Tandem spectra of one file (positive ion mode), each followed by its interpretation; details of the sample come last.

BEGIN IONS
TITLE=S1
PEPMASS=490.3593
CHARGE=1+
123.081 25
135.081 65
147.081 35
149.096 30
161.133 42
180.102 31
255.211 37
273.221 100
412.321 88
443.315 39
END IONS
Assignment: By mass alone: 161.133 C12H17+. Eluted at 214 s.

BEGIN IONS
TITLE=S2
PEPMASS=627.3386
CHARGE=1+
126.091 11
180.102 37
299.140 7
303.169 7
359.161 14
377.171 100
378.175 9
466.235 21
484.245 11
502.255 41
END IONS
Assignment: Tentative composition C33H47N4O8+. Confidence 0.63. Eluted at 234 s.

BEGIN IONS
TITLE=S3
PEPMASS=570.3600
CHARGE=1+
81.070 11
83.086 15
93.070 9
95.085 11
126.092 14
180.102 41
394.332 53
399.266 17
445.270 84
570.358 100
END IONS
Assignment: Neutral losses: C6H8O6 to 394.332. By mass alone: 95.085 C7H11+, 83.086 C6H11+, 81.070 C6H9+. Eluted at 229 s.

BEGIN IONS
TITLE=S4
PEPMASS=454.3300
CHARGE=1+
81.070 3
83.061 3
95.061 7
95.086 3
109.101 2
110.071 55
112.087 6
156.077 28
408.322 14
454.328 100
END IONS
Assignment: By mass alone: 95.086 C7H11+, 95.061 C5H7N2+, 81.070 C6H9+. Ranked ion formulas (unconfirmed): C24H44N3O5+ 0.16. Eluted at 220 s.

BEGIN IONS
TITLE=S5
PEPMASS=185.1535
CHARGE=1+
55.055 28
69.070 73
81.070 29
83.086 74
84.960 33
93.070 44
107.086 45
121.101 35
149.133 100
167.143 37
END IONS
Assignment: Neutral losses: H2O to 167.143, 2 H2O to 149.133. [M+H]+ of C11H20O2; probably delta-Undecalactone, CCCCCCC1CCCC(=O)O1 or a near isomer. Confidence 0.80. Eluted at 231 s.
Ranked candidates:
- delta-Undecalactone, CCCCCCC1CCCC(=O)O1 as [M+H]+: 0.16
- 11-hydroxyundecanoic acid, O=C(O)CCCCCCCCCCO as [M+H-H2O]+: 0.06
- CCCCCCC1(C)CCC(=O)O1 as [M+H]+: 0.04
- something else: 0.74

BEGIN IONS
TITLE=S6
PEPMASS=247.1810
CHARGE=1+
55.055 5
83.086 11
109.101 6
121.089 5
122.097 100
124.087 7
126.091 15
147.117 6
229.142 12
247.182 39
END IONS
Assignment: Tentative composition C15H23N2O+. Confidence 0.74. Eluted at 212 s.

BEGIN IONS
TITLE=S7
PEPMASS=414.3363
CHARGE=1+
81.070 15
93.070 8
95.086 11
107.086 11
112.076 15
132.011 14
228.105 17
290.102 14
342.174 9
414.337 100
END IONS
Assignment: Fragments: 112.076 C6H10NO+, 81.070 C6H9+. Tentative composition C27H44NO2+. Confidence 0.53. Eluted at 219 s.

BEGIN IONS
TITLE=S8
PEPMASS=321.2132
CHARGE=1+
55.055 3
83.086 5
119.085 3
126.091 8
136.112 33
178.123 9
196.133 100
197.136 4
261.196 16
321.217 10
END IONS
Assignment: By mass alone: 136.112 C9H14N+. Ranked ion formulas (unconfirmed): C13H29N4O5+ 0.10. Eluted at 222 s.

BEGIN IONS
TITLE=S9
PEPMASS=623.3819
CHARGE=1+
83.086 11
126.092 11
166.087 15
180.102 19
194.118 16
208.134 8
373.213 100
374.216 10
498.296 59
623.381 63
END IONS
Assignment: Fragment formulas: 498.296 C28H40N3O5+, 373.213 C21H29N2O4+, 194.118 C11H16NO2+, 180.102 C10H14NO2+. C35H51N4O6+; most likely C35H50N4O6 as [M+H]+. No structure assigned. Confidence 0.70. Eluted at 227 s.

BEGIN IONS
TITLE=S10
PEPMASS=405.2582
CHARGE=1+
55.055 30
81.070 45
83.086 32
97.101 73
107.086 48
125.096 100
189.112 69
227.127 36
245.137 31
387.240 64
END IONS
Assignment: By mass alone: 107.086 C8H11+, 97.101 C7H13+, 81.070 C6H9+. Ranked ion formulas (unconfirmed): C19H37N2O7+ 0.21. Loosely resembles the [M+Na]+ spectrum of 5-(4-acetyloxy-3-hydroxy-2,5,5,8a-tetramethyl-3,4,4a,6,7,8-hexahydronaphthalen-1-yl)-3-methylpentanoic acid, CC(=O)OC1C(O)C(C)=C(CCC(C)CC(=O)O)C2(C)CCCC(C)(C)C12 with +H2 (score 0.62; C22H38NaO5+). Eluted at 230 s.

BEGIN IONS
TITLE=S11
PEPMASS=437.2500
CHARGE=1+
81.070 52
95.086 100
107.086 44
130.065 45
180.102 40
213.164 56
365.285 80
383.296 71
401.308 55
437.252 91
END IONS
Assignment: By mass alone: 130.065 C9H8N+, 95.086 C7H11+, 81.070 C6H9+. Possible markers: 130.065 (indole methylene). Eluted at 229 s.

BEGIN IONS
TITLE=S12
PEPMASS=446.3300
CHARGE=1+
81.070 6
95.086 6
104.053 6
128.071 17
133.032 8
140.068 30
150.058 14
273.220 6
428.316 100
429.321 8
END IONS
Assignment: By mass alone: 95.086 C7H11+, 81.070 C6H9+. Eluted at 209 s.

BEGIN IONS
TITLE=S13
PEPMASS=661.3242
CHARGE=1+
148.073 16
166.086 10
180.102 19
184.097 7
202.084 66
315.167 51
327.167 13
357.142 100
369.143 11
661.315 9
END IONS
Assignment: C34H46N4NaO8+; most likely C34H46N4O8 as [M+Na]+. No structure assigned. Likely class: Tetrapyrroles and derivatives. Confidence 0.77. Eluted at 230 s.

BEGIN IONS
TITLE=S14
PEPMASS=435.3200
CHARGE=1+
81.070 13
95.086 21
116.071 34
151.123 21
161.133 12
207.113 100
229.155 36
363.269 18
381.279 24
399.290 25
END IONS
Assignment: By mass alone: 151.123 C9H15N2+, 116.071 C5H10NO2+, 95.086 C7H11+. Ranked ion formulas (unconfirmed): C25H43N2O4+ 0.12. Eluted at 216 s.

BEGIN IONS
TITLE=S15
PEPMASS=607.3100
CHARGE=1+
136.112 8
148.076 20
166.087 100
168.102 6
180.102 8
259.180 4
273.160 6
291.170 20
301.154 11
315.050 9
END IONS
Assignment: Peaks explained: 301.154 C17H21N2O3+, 291.170 C16H23N2O3+, 180.102 C10H14NO2+, 166.087 C9H12NO2+, 148.076 C9H10NO+, 136.112 C9H14N+. Tentative composition C33H43N4O7+. Confidence 0.83. Eluted at 228 s.

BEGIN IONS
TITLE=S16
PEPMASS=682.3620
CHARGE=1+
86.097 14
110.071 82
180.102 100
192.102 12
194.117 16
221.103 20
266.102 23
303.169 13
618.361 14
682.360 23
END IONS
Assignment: By mass alone: 86.097 C5H12N+. Eluted at 222 s.

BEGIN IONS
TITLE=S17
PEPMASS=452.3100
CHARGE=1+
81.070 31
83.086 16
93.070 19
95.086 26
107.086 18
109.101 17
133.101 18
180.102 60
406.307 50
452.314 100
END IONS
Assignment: Neutral losses: CH2O2 to 406.307. C24H42N3O5+; most likely C24H41N3O5 as [M+H]+. No structure assigned. A better scan would help confirm this. Confidence 0.73. Eluted at 233 s.
Ranked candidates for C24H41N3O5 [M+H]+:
- O=C(O)CCCCCCCCCCCCCCCCC(=O)NC(Cc1cnc[nH]1)C(=O)O (in silico): 0.13
- something else: 0.87

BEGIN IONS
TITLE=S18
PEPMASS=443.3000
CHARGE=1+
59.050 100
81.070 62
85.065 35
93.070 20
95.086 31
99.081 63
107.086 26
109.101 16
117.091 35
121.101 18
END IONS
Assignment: By mass alone: 95.086 C7H11+, 81.070 C6H9+, 59.050 C3H7O+. Eluted at 214 s.

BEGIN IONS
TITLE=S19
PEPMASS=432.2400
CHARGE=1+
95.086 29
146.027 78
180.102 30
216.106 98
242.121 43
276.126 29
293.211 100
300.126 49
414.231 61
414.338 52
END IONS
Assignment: Neutral losses: H2O to 414.231. Tentative composition C21H38NO6S+. A better scan would help confirm this. Confidence 0.69. Eluted at 213 s.

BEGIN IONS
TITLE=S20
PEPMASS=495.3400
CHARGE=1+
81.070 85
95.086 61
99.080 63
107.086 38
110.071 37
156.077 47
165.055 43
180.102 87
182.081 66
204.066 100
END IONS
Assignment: By mass alone: 107.086 C8H11+, 95.086 C7H11+, 81.070 C6H9+. Eluted at 223 s.

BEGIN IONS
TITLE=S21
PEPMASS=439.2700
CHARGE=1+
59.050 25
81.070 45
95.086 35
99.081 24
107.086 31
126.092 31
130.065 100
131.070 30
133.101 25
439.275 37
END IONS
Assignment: By mass alone: 130.065 C9H8N+, 95.086 C7H11+, 81.070 C6H9+. Possible markers: 130.065 (indole methylene). Ranked ion formulas (unconfirmed): C25H35N4O3+ 0.16. Eluted at 215 s.

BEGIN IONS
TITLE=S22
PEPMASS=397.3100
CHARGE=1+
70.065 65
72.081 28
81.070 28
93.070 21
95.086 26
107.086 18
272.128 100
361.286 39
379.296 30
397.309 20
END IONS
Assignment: By mass alone: 81.070 C6H9+, 72.081 C4H10N+, 70.065 C4H8N+. Possible markers: 70.065 (proline immonium). Eluted at 220 s.

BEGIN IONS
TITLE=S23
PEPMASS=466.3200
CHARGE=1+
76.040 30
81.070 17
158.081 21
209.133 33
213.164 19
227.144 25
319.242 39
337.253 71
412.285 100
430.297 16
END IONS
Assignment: Fragment formulas: 412.285 C26H38NO3+, 337.253 C24H33O+. Tentatively glycocholic acid, CC(CCC(=O)NCC(=O)O)C1CCC2C3C(O)CC4CC(O)CCC4(C)C3CC(O)C12C (C26H43NO6, [M+H]+). Confidence 0.55. Eluted at 232 s.
Ranked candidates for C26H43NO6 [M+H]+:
- glycocholic acid, CC(CCC(=O)NCC(=O)O)C1CCC2C3C(O)CC4CC(O)CCC4(C)C3CC(O)C12C: 0.55
- CC(CCC(=O)NCC(=O)O)C1CCC2C3(O)CCC4CC(O)CCC4(C)C3CC(O)C12C: 0.07
- glycohyocholic acid, CC(CCC(=O)NCC(=O)O)C1CCC2C3C(O)C(O)C4CC(O)CCC4(C)C3CCC12C: 0.06
- something else: 0.32

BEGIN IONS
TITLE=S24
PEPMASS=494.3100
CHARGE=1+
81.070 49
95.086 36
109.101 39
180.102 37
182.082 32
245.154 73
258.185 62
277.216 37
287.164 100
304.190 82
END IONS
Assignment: C27H44NO7+; most likely C27H43NO7 as [M+H]+. No structure assigned. Confidence 0.85. Eluted at 214 s.

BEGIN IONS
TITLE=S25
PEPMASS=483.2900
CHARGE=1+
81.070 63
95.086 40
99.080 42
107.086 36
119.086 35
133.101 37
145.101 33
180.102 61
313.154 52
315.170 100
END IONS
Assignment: By mass alone: 133.101 C10H13+, 95.086 C7H11+, 81.070 C6H9+. Eluted at 223 s.

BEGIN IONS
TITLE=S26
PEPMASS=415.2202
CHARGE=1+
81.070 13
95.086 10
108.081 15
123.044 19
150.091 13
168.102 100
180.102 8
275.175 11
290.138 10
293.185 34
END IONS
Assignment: Tentative composition C23H31N2O5+. Confidence 0.50. Eluted at 213 s.

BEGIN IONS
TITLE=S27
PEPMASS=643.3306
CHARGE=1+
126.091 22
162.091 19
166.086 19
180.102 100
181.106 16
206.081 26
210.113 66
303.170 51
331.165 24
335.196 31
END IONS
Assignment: Unknown. Eluted at 227 s.

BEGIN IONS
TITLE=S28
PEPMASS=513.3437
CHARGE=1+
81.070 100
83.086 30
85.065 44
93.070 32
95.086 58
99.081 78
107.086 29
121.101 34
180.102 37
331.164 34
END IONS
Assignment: Assigned ions: 99.081 C6H11O+, 95.086 C7H11+, 93.070 C7H9+, 85.065 C5H9O+, 83.086 C6H11+, 81.070 C6H9+. C28H49O8+; most likely C28H48O8 as [M+H]+. No structure assigned. Confidence 0.77. Eluted at 220 s.

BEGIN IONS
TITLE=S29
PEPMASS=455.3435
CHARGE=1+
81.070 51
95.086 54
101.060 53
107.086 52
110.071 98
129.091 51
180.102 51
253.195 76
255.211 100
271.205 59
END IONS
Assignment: By mass alone: 107.086 C8H11+, 95.086 C7H11+, 81.070 C6H9+. Eluted at 215 s.

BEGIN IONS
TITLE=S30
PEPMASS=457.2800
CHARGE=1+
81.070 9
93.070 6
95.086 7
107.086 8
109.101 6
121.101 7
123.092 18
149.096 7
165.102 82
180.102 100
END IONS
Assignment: Tentative composition C25H37N4O4+. Confidence 0.51. Eluted at 224 s.

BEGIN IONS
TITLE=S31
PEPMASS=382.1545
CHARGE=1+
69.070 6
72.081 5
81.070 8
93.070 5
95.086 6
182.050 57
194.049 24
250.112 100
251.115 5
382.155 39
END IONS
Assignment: Neutral losses: C5H8O4 to 250.112. [M+H]+ of C16H23N5O4S, probably CSc1nc(NCC=C(C)C)c2ncn(C3OC(CO)C(O)C3O)c2n1. Confidence 0.71. Eluted at 221 s.
Ranked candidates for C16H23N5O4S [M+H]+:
- CSc1nc(NCC=C(C)C)c2ncn(C3OC(CO)C(O)C3O)c2n1: 0.71
- something else: 0.29

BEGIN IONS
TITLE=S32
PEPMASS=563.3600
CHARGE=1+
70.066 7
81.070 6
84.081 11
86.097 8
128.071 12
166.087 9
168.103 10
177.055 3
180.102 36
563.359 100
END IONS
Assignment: By mass alone: 168.103 C9H14NO2+, 86.097 C5H12N+, 84.081 C5H10N+. Possible markers: 86.097 (leucine or isoleucine immonium), 84.081 (lysine or pipecolate immonium). Ranked ion formulas (unconfirmed): C33H47N4O4+ 0.09. Eluted at 210 s.

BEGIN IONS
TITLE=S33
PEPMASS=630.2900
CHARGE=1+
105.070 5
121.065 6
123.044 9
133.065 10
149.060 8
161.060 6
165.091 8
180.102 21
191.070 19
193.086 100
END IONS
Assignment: Ranked ion formulas (unconfirmed): C33H44NO11+ 0.23. Eluted at 209 s.

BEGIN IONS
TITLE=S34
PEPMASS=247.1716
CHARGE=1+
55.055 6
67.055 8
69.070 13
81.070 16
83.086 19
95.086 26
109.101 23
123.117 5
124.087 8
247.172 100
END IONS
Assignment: By mass alone: 83.086 C6H11+, 69.070 C5H9+, 67.055 C5H7+. Ranked ion formulas (unconfirmed): C13H27O2S+ 0.83. Top candidate: [M+H]+ of C13H26O2S. Eluted at 229 s.

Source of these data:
Sample origin: Homo sapiens
MS platform: Q Exactive
Material: feces
Clinical group: healthy
Method: C18 positive ESI, Q Exactive
Extract: ethanol-water (9:1)
Dataset: Amerindians UrbanizationGradient
Accession: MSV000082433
